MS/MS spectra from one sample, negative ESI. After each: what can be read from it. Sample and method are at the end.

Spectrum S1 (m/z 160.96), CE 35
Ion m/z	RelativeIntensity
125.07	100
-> Composition C6H3Cl2O-; not identified further. A better scan would help confirm this. Retention 43.2 min.

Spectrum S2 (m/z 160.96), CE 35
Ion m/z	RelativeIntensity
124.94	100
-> Composition C6H3Cl2O-; not identified further. A better scan would help confirm this. Retention 43.2 min.

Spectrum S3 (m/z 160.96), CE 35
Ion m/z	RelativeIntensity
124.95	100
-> Best ion formula, uncertain: C6H3Cl2O-. May be an in-source fragment. Retention 43.0 min.

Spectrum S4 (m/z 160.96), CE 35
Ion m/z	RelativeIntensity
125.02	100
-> Composition C6H3Cl2O-; not identified further. A better scan would help confirm this. Retention 43.1 min.

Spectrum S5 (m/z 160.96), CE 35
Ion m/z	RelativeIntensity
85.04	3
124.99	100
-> Composition C6H3Cl2O-; not identified further. May be an in-source fragment. Retention 43.1 min.

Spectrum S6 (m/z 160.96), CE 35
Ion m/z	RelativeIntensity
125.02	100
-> Composition C6H3Cl2O-; not identified further. A better scan would help confirm this. Retention 43.2 min.

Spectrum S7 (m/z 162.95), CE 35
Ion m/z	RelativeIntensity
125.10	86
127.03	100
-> Best ion formula, uncertain: C6H3Cl2O-. The selected precursor is its M+2 isotope peak. Retention 43.1 min.

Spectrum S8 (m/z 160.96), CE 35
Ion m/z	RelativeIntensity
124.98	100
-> Likely formula C6H4Cl2O ([M-H]-, ion C6H3Cl2O-). A better scan would help confirm this. Estimated probability 0.74. Retention 43.2 min.
Possible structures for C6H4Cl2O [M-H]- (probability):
- 3,4-Dichlorophenol, Oc1ccc(Cl)c(Cl)c1 0.13
- 2,3-Dichlorophenol, Oc1cccc(Cl)c1Cl 0.05
- 2,6-Dichlorophenol, Oc1c(Cl)cccc1Cl 0.04
- 2,5-Dichlorophenol, Oc1cc(Cl)ccc1Cl 0.04
- 2,4-Dichlorophenol, Oc1ccc(Cl)cc1Cl 0.03
- none of these 0.71

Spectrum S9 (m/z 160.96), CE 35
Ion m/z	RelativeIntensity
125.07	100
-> Composition C6H3Cl2O-; not identified further. A better scan would help confirm this. Retention 43.3 min.

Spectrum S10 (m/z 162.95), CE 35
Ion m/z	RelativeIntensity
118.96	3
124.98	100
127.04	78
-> Best ion formula, uncertain: C6H3Cl2O-. The selected precursor is its M+2 isotope peak. Retention 43.3 min.

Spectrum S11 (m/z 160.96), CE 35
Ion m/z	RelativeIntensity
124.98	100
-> Reads as inorganic or metal-containing ion. A better scan would help confirm this. Estimated probability 0.78. Retention 43.4 min.

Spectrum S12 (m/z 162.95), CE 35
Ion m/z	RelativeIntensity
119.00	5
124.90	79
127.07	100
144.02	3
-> Best ion formula, uncertain: C6H3Cl2O-. The selected precursor is its M+2 isotope peak. Retention 43.3 min.

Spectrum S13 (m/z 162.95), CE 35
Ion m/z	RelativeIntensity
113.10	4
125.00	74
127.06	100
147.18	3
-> Best ion formula, uncertain: C6H3Cl2O-. The selected precursor is its M+2 isotope peak. Retention 43.3 min.

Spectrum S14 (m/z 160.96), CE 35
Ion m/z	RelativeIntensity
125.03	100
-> Composition C6H3Cl2O-; not identified further. May be an in-source fragment. Retention 43.0 min.

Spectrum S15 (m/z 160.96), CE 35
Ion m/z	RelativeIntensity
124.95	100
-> Composition C6H3Cl2O-; not identified further. May be an in-source fragment. Retention 43.1 min.

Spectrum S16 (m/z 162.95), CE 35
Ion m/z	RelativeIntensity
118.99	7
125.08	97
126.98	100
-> Best ion formula, uncertain: C6H3Cl2O-. The selected precursor is its M+2 isotope peak. Retention 43.2 min.

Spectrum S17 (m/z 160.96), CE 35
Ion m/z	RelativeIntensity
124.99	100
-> Composition C6H3Cl2O-; not identified further. A better scan would help confirm this. Retention 43.3 min.

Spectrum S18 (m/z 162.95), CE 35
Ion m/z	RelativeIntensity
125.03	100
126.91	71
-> Best ion formula, uncertain: C6H3Cl2O-. The selected precursor is its M+2 isotope peak. Retention 43.2 min.

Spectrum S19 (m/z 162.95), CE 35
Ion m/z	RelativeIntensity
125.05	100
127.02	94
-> Composition C6H3Cl2O-; not identified further. The selected precursor is its M+2 isotope peak. Retention 43.4 min.

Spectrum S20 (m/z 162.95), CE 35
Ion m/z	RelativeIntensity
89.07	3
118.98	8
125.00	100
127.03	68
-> Best ion formula, uncertain: C6H3Cl2O-. The selected precursor is its M+2 isotope peak. Retention 43.1 min.

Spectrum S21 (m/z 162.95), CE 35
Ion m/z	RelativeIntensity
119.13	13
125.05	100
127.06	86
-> Best ion formula, uncertain: C6H3Cl2O-. The selected precursor is its M+2 isotope peak. Retention 43.3 min.

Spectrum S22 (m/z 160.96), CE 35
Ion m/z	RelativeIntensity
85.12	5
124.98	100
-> Best ion formula, uncertain: C6H3Cl2O-. May be an in-source fragment. Retention 43.0 min.

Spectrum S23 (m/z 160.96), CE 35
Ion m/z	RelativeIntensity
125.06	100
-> Composition C6H3Cl2O-; not identified further. A better scan would help confirm this. Retention 43.4 min.

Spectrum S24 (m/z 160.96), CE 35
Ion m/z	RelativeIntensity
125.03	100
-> Best ion formula, uncertain: C6H3Cl2O-. May be an in-source fragment. Retention 42.9 min.

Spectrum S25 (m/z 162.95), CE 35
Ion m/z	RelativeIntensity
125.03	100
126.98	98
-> Composition C6H3Cl2O-; not identified further. The selected precursor is its M+2 isotope peak. Retention 43.2 min.

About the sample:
Listed for the study as a whole: Jatropha curcas, blank sample
Mass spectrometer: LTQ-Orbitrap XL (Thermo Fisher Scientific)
Run details: tissue: fruit; dev stage: stage 1 (female flower-buds); isolate: KDRI2022_SE15_JC0001; organism: Jatropha curcas
Project: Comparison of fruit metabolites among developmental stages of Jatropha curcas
